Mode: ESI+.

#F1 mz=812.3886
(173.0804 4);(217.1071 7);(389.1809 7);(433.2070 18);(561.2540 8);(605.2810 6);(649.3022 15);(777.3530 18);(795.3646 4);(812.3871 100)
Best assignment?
C36H62NO19+; most likely C36H58O19 as [M+NH4]+. No structure assigned. (p = 0.90). Retention 0.3 min.
Chance of each structure for C36H58O19 [M+NH4]+: O=C(O)CCCCC(=O)OCCOCCOC(=O)CCCCC(=O)OCCOCCOC(=O)CCCCC(=O)OCCOCCOC(=O)CCCCC(=O)O (in silico), p=22% | none of these, p=78%
Annotated peaks: 173.0804: C8H13O4+ | 217.1071: C10H17O5+ | 389.1809: C18H29O9+ | 433.2070: C20H33O10+ | 561.2540: C26H41O13+ | 605.2810: C28H45O14+ | 649.3022: C30H49O15+ (C6H13NO4 lost) | 777.3530: C36H57O18+ (H2O + NH3 lost) | 795.3646: C36H59O19+ (NH3 lost) | 812.3871: precursor

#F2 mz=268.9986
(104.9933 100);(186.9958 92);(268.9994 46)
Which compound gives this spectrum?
Probably not a sample metabolite as such: salt cluster ion, C6H9O6Na4+. (p = 0.97). Retention 0.4 min.

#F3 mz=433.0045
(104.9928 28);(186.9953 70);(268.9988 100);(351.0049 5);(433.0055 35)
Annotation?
Probably not a sample metabolite as such: salt cluster ion, C10H15O10Na6+. (p = 0.83). Retention 0.4 min.

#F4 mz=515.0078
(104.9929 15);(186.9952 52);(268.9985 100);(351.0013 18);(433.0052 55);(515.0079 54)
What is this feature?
Probably not a sample metabolite as such: salt cluster ion, C12H18O12Na7+. (p = 0.92). Retention 0.4 min.

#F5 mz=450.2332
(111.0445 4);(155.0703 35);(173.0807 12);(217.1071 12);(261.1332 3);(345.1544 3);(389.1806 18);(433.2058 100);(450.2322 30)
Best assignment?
[M+NH4]+ of C20H32O10, probably 1,4,7,14,17,20-hexaoxacyclohexacosane-8,13,21,26-tetrone, O=C1CCCCC(=O)OCCOCCOC(=O)CCCCC(=O)OCCOCCO1. Likely class: Carboxylic acids and derivatives. (p = 0.74). Retention 0.4 min.
Chance of each structure for C20H32O10 [M+NH4]+: 1,4,7,14,17,20-hexaoxacyclohexacosane-8,13,21,26-tetrone, O=C1CCCCC(=O)OCCOCCOC(=O)CCCCC(=O)OCCOCCO1, p=74% | none of these, p=26%
Annotated peaks: 155.0703: C8H11O3+ | 173.0807: C8H13O4+ | 217.1071: C10H17O5+ | 389.1806: C18H29O9+ (C2H7NO lost) | 433.2058: C20H33O10+ (NH3 lost) | 450.2322: precursor

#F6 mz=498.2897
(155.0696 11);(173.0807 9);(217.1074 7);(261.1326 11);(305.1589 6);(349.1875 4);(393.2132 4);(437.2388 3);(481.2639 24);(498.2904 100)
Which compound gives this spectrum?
C22H44NO11+; most likely C22H40O11 as [M+NH4]+. No structure assigned. (p = 0.86). Retention 0.4 min.
Chance of each structure: O=C1CCCCC(=O)OCCOCCOCCOCCOCCOCCOCCOCCO1 as [M+NH4]+ (in silico), p=13% | NCCOCCOCCOCCOCCOCCOCCOCCOC(=O)CCCCC(=O)O as [M+H]+, p=3% | none of these, p=84%
Annotated peaks: 155.0696: C8H11O3+ | 173.0807: C8H13O4+ | 217.1074: C10H17O5+ | 261.1326: C12H21O6+ | 305.1589: C14H25O7+ (C8H19NO4 lost) | 437.2388: C20H37O10+ (C2H7NO lost) | 481.2639: C22H41O11+ (NH3 lost) | 498.2904: precursor

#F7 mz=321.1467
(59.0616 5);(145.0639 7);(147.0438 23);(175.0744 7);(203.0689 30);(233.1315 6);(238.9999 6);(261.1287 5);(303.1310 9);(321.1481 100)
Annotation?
Ion formula probably C21H21O3+. This scan alone may not settle the call. (p = 0.67). Retention 0.4 min.
Annotated peaks: 145.0639: C10H9O+ (C11H12O2 lost) | 147.0438: C9H7O2+ (C12H14O lost) | 175.0744: C11H11O2+ (C10H10O lost) | 203.0689: C12H11O3+ (C9H10 lost) | 233.1315: C18H17+ (C3H4O3 lost) | 261.1287: C19H17O+ (C2H4O2 lost) | 321.1481: precursor

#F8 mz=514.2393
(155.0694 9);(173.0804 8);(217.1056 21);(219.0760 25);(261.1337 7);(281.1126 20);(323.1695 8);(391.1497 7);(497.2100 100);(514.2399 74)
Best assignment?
C23H36N3O10+; most likely C23H32N2O10 as [M+NH4]+. No structure assigned. This scan alone may not settle the call. (p = 0.71). Retention 0.5 min.
Annotated peaks: 155.0694: C8H11O3+ | 173.0804: C8H13O4+ | 217.1056: C10H17O5+ | 219.0760: C11H11N2O3+ | 261.1337: C12H21O6+ | 281.1126: C13H17N2O5+ | 323.1695: C14H27O8+ (C9H9N3O2 lost) | 497.2100: C23H33N2O10+ (NH3 lost) | 514.2399: precursor

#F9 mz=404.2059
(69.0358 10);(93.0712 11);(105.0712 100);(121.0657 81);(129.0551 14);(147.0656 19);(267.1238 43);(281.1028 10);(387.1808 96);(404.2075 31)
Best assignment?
C22H30NO6+; most likely C22H26O6 as [M+NH4]+. No structure assigned. (p = 0.99). Retention 0.5 min.
Chance of each structure for C22H26O6 [M+NH4]+: Cc1ccc(C2OC3COC(c4ccc(C)cc4)OC3C(C(O)CO)O2)cc1, p=47% | Cc1cccc(C2OC3COC(c4cccc(C)c4)OC3C(C(O)CO)O2)c1, p=6% | Cc1ccccc1C1OC2COC(c3ccccc3C)OC2C(C(O)CO)O1, p=5% | Cc1ccc(C2OCC(C3OC(c4ccc(C)cc4)OC3C(O)CO)O2)cc1, p=4% | none of these, p=38%
Annotated peaks: 121.0657: C8H9O+ | 129.0551: C6H9O3+ | 147.0656: C6H11O4+ | 267.1238: C14H19O5+ (C8H11NO lost) | 281.1028: C14H17O6+ (C8H13N lost) | 387.1808: C22H27O6+ (NH3 lost) | 404.2075: precursor

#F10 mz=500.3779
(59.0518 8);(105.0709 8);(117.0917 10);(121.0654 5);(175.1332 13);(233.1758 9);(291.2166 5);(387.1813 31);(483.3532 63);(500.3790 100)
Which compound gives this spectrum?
[M+NH4]+ of C24H50O9, probably PPG (8), CC(O)COC(C)COC(C)COC(C)COC(C)COC(C)COC(C)COC(C)CO. Likely class: Organooxygen compounds. (p = 0.71). Retention 0.5 min.
Chance of each structure for C24H50O9 [M+NH4]+: PPG (8), CC(O)COC(C)COC(C)COC(C)COC(C)COC(C)COC(C)COC(C)CO, p=71% | CC(O)COC(C)COC(C)COC(C)COCC(C)OCC(C)OCC(C)OCC(C)O, p=8% | OCCCOCCCOCCCOCCCOCCCOCCCOCCCOCCCO, p=4% | none of these, p=17%
Annotated peaks: 105.0709: C8H9+ | 117.0917: C6H13O2+ | 121.0654: C8H9O+ | 175.1332: C9H19O3+ | 233.1758: C12H25O4+ | 483.3532: C24H51O9+ (NH3 lost) | 500.3790: precursor

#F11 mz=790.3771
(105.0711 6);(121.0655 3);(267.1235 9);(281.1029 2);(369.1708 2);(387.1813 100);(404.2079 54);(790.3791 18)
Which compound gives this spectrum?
C44H56NO12+; most likely C22H26O6 as [2M+NH4]+. No structure assigned. This ion alone may not settle the call. (p = 0.83). Retention 0.6 min.
Annotated peaks: 267.1235: C14H19O5+ | 387.1813: C22H27O6+ | 404.2079: C22H30NO6+ | 790.3791: precursor

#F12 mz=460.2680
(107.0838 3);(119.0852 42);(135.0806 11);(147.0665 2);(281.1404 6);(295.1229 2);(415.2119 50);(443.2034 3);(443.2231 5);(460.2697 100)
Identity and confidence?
Ion formula probably C26H38NO6+. (p = 0.59). Retention 0.7 min.
Annotated peaks: 119.0852: C9H11+ | 135.0806: C9H11O+ | 415.2119: C24H31O6+ (C2H7N lost) | 460.2697: precursor

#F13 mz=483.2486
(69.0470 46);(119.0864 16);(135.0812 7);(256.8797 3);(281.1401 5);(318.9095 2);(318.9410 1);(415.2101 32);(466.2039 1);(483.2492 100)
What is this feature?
Small ions: 135.0812 C9H11O+, 119.0864 C9H11+. Formula: undetermined. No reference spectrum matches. Retention 0.7 min.

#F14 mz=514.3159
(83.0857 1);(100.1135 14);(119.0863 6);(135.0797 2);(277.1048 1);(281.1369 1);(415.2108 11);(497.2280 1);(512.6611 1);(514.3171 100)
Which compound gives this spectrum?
Small ions: 119.0863 C9H11+, 83.0857 C6H11+. Formula: undetermined. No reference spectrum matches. Retention 0.7 min.

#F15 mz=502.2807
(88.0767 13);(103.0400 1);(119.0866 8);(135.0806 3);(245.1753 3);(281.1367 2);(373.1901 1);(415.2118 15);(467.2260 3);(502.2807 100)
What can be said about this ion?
Small ions: 88.0767 C4H10NO+. Formula: undetermined. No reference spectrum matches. Retention 0.7 min.

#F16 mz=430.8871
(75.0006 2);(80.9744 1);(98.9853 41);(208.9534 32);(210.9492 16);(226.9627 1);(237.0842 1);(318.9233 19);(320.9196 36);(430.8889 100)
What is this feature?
Likely inorganic or metal-containing ion. (p = 0.80). Retention 0.8 min.

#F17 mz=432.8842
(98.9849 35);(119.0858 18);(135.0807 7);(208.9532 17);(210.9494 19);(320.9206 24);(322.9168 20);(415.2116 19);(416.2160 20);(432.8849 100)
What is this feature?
Likely inorganic or metal-containing ion. (p = 0.80). Retention 0.8 min.

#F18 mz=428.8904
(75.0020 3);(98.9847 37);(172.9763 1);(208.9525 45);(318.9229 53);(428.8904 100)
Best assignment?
Composition C9H16Cl6O4P+; not identified further. Retention 0.8 min.

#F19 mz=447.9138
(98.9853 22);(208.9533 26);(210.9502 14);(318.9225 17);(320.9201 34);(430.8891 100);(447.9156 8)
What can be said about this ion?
Likely inorganic or metal-containing ion. (p = 0.80). Retention 0.8 min.

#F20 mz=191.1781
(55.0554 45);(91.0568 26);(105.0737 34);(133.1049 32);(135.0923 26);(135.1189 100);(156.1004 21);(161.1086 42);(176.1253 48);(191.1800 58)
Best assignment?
Ion formula probably C14H23+. This scan alone may not settle the call. Retention 0.8 min.

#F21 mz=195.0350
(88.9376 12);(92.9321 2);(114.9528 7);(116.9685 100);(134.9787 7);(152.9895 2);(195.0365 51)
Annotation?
Likely inorganic or metal-containing ion. (p = 0.80). Retention 0.8 min.

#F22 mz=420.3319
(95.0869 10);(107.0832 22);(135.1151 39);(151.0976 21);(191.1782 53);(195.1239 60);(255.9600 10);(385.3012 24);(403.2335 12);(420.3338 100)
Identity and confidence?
Ion formula probably C22H46NO6+. This scan alone may not settle the call. Retention 0.8 min.

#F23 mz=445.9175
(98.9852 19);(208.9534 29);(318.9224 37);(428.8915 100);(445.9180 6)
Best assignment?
[M+NH4]+ of C9H15Cl6O4P, probably Tris(1,3-dichloro-2-propyl) phosphate, O=P(OC(CCl)CCl)(OC(CCl)CCl)OC(CCl)CCl. Likely class: Organic phosphoric acids and derivatives. (p = 0.74). Retention 0.8 min.
Chance of each structure for C9H15Cl6O4P [M+NH4]+: Tris(1,3-dichloro-2-propyl) phosphate, O=P(OC(CCl)CCl)(OC(CCl)CCl)OC(CCl)CCl, p=74% | tris(2,3-dichloropropyl) phosphate, O=P(OCC(Cl)CCl)(OCC(Cl)CCl)OCC(Cl)CCl, p=7% | none of these, p=19%
Annotated peaks: 428.8915: C9H16Cl6O4P+ (NH3 lost) | 445.9180: precursor

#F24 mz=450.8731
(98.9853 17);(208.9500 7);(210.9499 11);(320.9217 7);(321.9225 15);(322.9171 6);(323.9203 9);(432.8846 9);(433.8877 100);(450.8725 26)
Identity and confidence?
Composition C9H15Cl6NaO4P+; not identified further. This ion alone may not settle the call. Much of the strong signal is not assigned to this ion. Retention 0.8 min.

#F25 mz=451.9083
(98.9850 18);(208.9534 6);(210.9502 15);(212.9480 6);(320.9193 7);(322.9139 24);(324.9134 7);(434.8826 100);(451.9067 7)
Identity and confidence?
Likely inorganic or metal-containing ion. (p = 0.80). Retention 0.9 min.

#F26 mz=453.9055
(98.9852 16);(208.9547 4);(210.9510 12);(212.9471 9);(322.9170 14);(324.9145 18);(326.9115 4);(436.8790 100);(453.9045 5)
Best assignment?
Likely inorganic or metal-containing ion. (p = 0.80). Retention 0.9 min.

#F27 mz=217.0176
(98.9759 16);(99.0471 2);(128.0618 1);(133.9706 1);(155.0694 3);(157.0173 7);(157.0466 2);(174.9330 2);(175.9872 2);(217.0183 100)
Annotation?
Likely metal adduct ion. (p = 0.62). Retention 0.9 min.

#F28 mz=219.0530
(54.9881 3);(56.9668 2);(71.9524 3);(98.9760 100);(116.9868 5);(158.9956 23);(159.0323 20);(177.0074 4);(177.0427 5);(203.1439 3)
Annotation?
Likely metal adduct ion. (p = 0.60). Retention 0.9 min.

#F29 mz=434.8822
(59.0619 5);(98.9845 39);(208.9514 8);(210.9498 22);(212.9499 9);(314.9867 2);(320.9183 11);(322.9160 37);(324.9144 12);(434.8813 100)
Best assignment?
Likely inorganic or metal-containing ion. (p = 0.80). Retention 0.9 min.

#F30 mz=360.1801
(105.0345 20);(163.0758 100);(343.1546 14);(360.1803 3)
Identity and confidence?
[M+NH4]+ of C20H22O5; a weak lead is Di(propylene glycol) dibenzoate, CC(COCC(C)OC(=O)c1ccccc1)OC(=O)c1ccccc1 or something close to it. (p = 0.58). Retention 0.9 min.
Chance of each structure for C20H22O5 [M+NH4]+: Di(propylene glycol) dibenzoate, CC(COCC(C)OC(=O)c1ccccc1)OC(=O)c1ccccc1, p=40% | 3-(3-benzoyloxypropoxy)propyl benzoate, O=C(OCCCOCCCOC(=O)c1ccccc1)c1ccccc1, p=8% | 2-(2-benzoyloxypropoxy)propyl benzoate, CC(COC(=O)c1ccccc1)OCC(C)OC(=O)c1ccccc1, p=4% | 2-(1-benzoyloxypropan-2-yloxy)propyl benzoate, CC(COC(=O)c1ccccc1)OC(C)COC(=O)c1ccccc1, p=3% | none of these, p=45%
Annotated peaks: 105.0345: C7H5O+ | 163.0758: C10H11O2+ (C10H15NO3 lost) | 343.1546: C20H23O5+ (NH3 lost) | 360.1803: precursor

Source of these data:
Run details: material: lipid standards; run type: standard; method: positive ion mode
Dataset: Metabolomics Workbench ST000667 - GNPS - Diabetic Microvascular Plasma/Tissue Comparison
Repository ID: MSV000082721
